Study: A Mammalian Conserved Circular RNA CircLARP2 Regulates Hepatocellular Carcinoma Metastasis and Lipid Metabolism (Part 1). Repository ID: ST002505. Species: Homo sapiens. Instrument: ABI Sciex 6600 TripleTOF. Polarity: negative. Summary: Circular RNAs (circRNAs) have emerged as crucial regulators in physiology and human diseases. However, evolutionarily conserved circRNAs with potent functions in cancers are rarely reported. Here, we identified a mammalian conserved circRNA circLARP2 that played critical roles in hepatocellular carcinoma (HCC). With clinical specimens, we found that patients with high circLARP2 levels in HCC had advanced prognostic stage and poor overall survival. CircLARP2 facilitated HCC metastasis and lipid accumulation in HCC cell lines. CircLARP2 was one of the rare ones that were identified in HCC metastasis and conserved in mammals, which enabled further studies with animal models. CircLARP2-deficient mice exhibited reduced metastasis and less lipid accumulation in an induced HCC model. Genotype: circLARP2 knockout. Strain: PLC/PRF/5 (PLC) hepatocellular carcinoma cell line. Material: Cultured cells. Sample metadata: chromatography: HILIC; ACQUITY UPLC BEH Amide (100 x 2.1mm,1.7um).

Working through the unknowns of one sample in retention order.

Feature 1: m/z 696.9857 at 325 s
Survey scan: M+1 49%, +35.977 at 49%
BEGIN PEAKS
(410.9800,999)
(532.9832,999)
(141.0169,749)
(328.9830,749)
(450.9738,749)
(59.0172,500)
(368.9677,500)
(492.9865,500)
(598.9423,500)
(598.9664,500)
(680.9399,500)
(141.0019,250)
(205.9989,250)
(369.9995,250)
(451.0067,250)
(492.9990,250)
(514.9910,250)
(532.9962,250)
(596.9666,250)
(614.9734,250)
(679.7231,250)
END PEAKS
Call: Reads as inorganic or metal-containing ion. (p = 0.65)

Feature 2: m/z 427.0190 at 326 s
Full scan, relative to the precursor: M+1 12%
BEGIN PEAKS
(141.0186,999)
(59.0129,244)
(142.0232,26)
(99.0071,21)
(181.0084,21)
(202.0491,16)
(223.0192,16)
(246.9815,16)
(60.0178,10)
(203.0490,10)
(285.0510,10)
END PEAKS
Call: Likely salt cluster ion: C10H16O11Na5-. (p = 0.88)

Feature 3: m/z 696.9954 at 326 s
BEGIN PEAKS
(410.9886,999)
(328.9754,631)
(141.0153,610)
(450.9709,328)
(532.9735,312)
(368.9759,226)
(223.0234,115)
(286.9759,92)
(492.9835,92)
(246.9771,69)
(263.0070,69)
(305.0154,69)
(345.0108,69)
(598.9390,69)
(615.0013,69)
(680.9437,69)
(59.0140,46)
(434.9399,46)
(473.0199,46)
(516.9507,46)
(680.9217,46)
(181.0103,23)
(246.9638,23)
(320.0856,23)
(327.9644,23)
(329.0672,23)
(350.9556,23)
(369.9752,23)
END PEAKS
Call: Reads as inorganic or metal-containing ion. A better scan would help confirm this. (p = 0.76)

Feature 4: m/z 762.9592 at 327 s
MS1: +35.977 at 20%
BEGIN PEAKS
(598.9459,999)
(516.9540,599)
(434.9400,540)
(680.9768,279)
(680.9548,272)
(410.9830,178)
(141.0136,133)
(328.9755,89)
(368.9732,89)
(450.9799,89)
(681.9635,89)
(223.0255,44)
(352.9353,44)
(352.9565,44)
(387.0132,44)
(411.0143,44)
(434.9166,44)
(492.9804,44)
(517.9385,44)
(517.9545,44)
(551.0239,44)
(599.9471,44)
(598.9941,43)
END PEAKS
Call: Likely salt cluster ion: C16H27O20PNa5K2-. (p = 0.89)

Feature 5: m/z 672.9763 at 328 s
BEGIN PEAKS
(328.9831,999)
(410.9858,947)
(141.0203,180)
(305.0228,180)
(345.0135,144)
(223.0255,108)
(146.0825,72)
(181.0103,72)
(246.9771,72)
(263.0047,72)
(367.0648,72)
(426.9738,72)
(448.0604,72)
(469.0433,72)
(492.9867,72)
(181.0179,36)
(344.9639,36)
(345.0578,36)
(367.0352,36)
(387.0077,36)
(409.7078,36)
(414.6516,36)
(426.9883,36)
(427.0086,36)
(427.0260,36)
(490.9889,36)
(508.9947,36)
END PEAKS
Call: Likely salt cluster ion: C12H20N2O19Na6K-. (p = 0.74)

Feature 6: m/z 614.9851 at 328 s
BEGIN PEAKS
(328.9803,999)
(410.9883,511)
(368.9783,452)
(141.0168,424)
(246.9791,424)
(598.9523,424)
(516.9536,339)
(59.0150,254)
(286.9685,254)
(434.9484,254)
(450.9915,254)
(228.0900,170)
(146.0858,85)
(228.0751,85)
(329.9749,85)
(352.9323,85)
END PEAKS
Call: Reads as inorganic or metal-containing ion. A better scan would help confirm this. (p = 0.78)

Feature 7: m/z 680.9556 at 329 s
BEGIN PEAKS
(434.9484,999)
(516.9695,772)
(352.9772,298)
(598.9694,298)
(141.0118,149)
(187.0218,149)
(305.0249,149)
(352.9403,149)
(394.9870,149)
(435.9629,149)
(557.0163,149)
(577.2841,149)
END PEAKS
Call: Reads as inorganic or metal-containing ion. (p = 0.65)

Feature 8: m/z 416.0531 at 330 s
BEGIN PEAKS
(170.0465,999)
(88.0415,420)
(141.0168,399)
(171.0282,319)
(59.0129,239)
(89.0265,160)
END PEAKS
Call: Fragments with one fitting formula: 88.0415 C3H6NO2-, 59.0129 C2H3O2-. No confident formula. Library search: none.

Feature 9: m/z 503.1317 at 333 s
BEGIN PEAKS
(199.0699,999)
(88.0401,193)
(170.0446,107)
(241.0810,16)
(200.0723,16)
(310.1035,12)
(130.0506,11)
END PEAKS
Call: Fragments with one fitting formula: 88.0401 C3H6NO2-. Candidate ion formulas, none certain: C23H23N2O11- (100% of fragment height). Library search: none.

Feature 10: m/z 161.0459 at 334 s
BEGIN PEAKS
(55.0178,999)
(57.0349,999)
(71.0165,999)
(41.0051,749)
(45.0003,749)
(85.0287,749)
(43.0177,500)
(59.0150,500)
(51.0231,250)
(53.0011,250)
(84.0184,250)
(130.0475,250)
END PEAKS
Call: C6H9O5-; most likely C6H10O5 as [M-H]-. No structure assigned. (p = 0.74).
Annotated peaks: m/z 43.0177 C2H3O- loss of C4H6O4; m/z 51.0231 C4H3- loss of C2H6O5; m/z 55.0178 C3H3O- loss of C3H6O4; m/z 57.0349 C3H5O- loss of C3H4O4; m/z 59.0150 C2H3O2- loss of C4H6O3; m/z 85.0287 C4H5O2- loss of C2H4O3
Chance of each structure for C6H10O5 [M-H]-: 2-(hydroxymethyl)-3,6-dihydro-2H-pyran-3,5,6-triol, OCC1OC(O)C(O)=CC1O, p=0.24; 3,6-anhydro-galactose, OC1OC2COC(C1O)C2O, p=0.10; 1,6-anhydro-b-glucose, OC1C2COC(O2)C(O)C1O, p=0.08; other, p=0.58

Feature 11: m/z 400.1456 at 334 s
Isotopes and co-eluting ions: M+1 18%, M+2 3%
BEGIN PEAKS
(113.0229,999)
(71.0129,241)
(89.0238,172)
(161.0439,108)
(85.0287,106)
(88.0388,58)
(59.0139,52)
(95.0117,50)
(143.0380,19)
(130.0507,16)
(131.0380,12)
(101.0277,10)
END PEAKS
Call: Fragments with one fitting formula: 89.0238 C3H5O3-, 71.0129 C3H3O2-, 59.0139 C2H3O2-. Often a marker: 89.0238 (lactate); isomers are possible. No confident formula. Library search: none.

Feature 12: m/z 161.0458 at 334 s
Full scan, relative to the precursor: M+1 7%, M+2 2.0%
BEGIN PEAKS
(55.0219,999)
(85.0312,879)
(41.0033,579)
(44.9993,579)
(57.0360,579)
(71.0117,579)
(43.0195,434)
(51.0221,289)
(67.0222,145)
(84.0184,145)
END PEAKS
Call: The ion is C6H9O5-. Some main peaks are unassigned, so the spectrum may be mixed.

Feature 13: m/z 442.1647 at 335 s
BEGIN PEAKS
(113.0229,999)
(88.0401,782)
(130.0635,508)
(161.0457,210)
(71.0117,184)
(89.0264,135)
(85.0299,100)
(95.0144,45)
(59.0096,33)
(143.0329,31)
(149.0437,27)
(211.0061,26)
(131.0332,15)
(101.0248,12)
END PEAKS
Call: Fragments with one fitting formula: 88.0401 C3H6NO2-, 85.0299 C4H5O2-. No confident formula. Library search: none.

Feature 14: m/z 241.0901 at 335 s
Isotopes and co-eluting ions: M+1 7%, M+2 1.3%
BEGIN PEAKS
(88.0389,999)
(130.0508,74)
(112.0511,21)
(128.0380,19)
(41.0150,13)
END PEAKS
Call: Fragments with one fitting formula: 130.0508 C5H8NO3-, 88.0389 C3H6NO2-. No confident formula. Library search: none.

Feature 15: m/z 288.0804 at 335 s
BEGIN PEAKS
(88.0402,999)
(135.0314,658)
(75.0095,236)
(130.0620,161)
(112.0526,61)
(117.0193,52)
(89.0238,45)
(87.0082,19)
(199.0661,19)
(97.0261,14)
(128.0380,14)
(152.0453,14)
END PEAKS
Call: Fragments with one fitting formula: 88.0402 C3H6NO2-, 75.0095 C2H3O3-. No confident formula. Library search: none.

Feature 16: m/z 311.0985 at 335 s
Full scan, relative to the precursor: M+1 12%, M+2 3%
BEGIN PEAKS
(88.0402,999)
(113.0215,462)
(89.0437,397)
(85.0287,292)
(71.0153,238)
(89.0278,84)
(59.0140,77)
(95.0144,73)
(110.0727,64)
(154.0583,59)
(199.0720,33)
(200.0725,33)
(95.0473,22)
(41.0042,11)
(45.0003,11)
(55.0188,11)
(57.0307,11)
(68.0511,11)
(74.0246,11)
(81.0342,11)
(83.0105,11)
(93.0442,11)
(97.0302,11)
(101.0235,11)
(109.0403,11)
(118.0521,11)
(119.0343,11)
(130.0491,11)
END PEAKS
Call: The ion is C11H19O10-. Some main peaks are unassigned, so the spectrum may be mixed.

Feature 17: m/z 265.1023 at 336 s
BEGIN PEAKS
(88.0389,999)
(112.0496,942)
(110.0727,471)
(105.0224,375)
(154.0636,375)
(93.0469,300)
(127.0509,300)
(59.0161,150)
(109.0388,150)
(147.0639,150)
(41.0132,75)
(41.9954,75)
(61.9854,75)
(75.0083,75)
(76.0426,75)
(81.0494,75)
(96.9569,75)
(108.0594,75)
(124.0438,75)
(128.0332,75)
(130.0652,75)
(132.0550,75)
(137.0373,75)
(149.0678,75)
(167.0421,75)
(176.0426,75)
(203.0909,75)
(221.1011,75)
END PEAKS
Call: Fragments with one fitting formula: 88.0389 C3H6NO2-, 75.0083 C2H3O3-. No confident formula. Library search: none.

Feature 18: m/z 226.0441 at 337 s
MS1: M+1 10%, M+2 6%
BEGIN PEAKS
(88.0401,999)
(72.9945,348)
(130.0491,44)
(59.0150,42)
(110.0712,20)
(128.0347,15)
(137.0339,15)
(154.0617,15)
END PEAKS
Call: [M+CF3COO]- of C4H7N3O; best candidate, uncertain: Creatinine, CN1CC(=O)NC1=N. This ion alone may not settle the call. (p = 0.59).
Annotated peaks: m/z 59.0150 C2H3O2- loss of C4H4F3N3O; m/z 88.0401 C3H6NO2- loss of C3HF3N2O; m/z 130.0491 C3H7F3NO- loss of C3N2O2

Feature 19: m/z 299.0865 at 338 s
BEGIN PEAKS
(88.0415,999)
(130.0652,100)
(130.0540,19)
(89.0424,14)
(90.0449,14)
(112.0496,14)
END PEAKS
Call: Candidate ion formulas, none certain: C16H15N2O2S- (87% of fragment height). Top candidate: [M-H]- of C16H16N2O2S. Under C16H15N2O2S-: main product ions: 130.0652 C9H8N-, 88.0415 C3H6NO2-. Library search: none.
